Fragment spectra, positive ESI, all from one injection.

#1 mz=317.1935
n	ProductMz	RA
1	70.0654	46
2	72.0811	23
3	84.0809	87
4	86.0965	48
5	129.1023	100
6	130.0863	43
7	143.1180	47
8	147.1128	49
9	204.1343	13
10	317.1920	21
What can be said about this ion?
Ranked ion formulas (unconfirmed): C12H25N6O4+, score 0.62. The first would be C12H24N6O4 as [M+H]+. Assuming C12H25N6O4+: assigned ions: 204.1343 C8H18N3O3+, 147.1128 C6H15N2O2+, 143.1180 C7H15N2O+, 130.0863 C6H12NO2+, 86.0965 C5H12N+, 84.0809 C5H10N+, 72.0811 C4H10N+, 70.0654 C4H8N+. Eluted at 0.2 min.

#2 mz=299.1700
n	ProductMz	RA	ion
1	70.0655	69	C4H8N+
2	72.0811	38	C4H10N+
3	83.0605	15	C4H7N2+
4	84.0445	20	C4H6NO+
5	84.0810	40	C5H10N+
6	86.0966	100	C5H12N+
7	110.0714	34	C5H8N3+ (loss of C8H15NO4)
8	129.1024	31
9	140.0817	18	C6H10N3O+ (loss of C7H13NO3)
10	187.1079	29	C8H15N2O3+ (loss of C5H8N2O)
What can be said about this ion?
Best ion formula, uncertain: C13H23N4O4+. May be an in-source fragment. Estimated probability 0.84. Eluted at 0.7 min.

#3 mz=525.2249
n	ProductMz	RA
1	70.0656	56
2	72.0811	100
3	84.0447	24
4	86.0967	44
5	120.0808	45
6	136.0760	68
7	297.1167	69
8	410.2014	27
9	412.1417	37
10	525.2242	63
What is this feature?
By mass alone: 136.0760 C8H10NO+, 120.0808 C8H10N+, 86.0967 C5H12N+, 84.0447 C4H6NO+, 72.0811 C4H10N+, 70.0656 C4H8N+. Commonly read as 136.0760 (tyrosine immonium), 120.0808 (phenylalanine immonium), 86.0967 (leucine or isoleucine immonium), though other structures fit. Eluted at 1.2 min.

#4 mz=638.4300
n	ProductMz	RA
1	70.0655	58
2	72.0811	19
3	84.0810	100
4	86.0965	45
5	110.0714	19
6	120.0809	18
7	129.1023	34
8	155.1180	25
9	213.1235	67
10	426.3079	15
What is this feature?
By mass alone: 155.1180 C8H15N2O+, 120.0809 C8H10N+, 110.0714 C5H8N3+, 86.0965 C5H12N+, 84.0810 C5H10N+, 72.0811 C4H10N+, 70.0655 C4H8N+. Commonly read as 120.0809 (phenylalanine immonium), 110.0714 (histidine immonium), 86.0965 (leucine or isoleucine immonium), though other structures fit. Eluted at 2.4 min.

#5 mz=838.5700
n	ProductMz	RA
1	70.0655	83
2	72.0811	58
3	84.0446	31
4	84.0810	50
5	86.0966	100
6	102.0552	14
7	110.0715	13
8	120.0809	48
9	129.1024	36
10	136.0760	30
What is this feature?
By mass alone: 136.0760 C8H10NO+, 120.0809 C8H10N+, 110.0715 C5H8N3+, 102.0552 C4H8NO2+, 86.0966 C5H12N+, 84.0810 C5H10N+, 84.0446 C4H6NO+, 72.0811 C4H10N+, 70.0655 C4H8N+. Commonly read as 136.0760 (tyrosine immonium), 120.0809 (phenylalanine immonium), 86.0966 (leucine or isoleucine immonium), though other structures fit. Eluted at 4.4 min.

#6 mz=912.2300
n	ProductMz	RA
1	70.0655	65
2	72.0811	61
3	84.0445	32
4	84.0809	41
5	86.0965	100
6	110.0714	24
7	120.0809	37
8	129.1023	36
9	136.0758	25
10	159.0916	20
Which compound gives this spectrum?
By mass alone: 159.0916 C10H11N2+, 136.0758 C8H10NO+, 120.0809 C8H10N+, 110.0714 C5H8N3+, 86.0965 C5H12N+, 84.0809 C5H10N+, 84.0445 C4H6NO+, 72.0811 C4H10N+, 70.0655 C4H8N+. Commonly read as 159.0916 (tryptophan immonium), 136.0758 (tyrosine immonium), 120.0809 (phenylalanine immonium), though other structures fit. Eluted at 4.4 min.

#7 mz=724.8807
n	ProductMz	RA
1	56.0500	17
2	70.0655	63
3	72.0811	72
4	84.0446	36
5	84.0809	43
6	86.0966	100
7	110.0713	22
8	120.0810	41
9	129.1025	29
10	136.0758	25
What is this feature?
By mass alone: 136.0758 C8H10NO+, 120.0810 C8H10N+, 110.0713 C5H8N3+, 86.0966 C5H12N+, 84.0809 C5H10N+, 84.0446 C4H6NO+, 72.0811 C4H10N+, 70.0655 C4H8N+, 56.0500 C3H6N+. Commonly read as 136.0758 (tyrosine immonium), 120.0810 (phenylalanine immonium), 110.0713 (histidine immonium), though other structures fit. Eluted at 4.9 min.

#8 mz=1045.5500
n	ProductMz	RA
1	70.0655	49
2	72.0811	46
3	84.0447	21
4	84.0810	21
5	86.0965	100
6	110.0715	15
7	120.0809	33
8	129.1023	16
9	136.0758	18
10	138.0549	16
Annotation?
By mass alone: 138.0549 C7H8NO2+, 136.0758 C8H10NO+, 120.0809 C8H10N+, 110.0715 C5H8N3+, 86.0965 C5H12N+, 84.0810 C5H10N+, 84.0447 C4H6NO+, 72.0811 C4H10N+, 70.0655 C4H8N+. Commonly read as 136.0758 (tyrosine immonium), 120.0809 (phenylalanine immonium), 86.0965 (leucine or isoleucine immonium), though other structures fit. Eluted at 5.0 min.

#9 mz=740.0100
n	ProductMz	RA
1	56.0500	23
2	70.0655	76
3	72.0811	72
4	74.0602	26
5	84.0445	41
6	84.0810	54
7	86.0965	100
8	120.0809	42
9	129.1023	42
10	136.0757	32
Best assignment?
By mass alone: 136.0757 C8H10NO+, 120.0809 C8H10N+, 86.0965 C5H12N+, 84.0810 C5H10N+, 84.0445 C4H6NO+, 74.0602 C3H8NO+, 72.0811 C4H10N+, 70.0655 C4H8N+, 56.0500 C3H6N+. Commonly read as 136.0757 (tyrosine immonium), 120.0809 (phenylalanine immonium), 86.0965 (leucine or isoleucine immonium), though other structures fit. Eluted at 5.1 min.

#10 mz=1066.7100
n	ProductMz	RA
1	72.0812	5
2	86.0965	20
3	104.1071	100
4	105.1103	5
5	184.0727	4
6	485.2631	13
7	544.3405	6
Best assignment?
By mass alone: 104.1071 C5H14NO+, 86.0965 C5H12N+. Commonly read as 104.1071 (choline), though other structures fit. Eluted at 6.6 min.

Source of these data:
Sample origin: Mus musculus
Mass spectrometer: Q Exactive
Study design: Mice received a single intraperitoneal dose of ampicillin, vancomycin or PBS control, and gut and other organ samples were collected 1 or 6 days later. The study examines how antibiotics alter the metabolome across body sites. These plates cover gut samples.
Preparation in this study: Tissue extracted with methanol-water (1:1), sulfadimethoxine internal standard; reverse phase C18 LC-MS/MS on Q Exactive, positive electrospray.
Sample: method: reverse phase C18, positive ESI, Q Exactive; material: duodenum; extract: methanol-water (1:1)
Project: ABX 3D Mouse Plates 1-16
Accession: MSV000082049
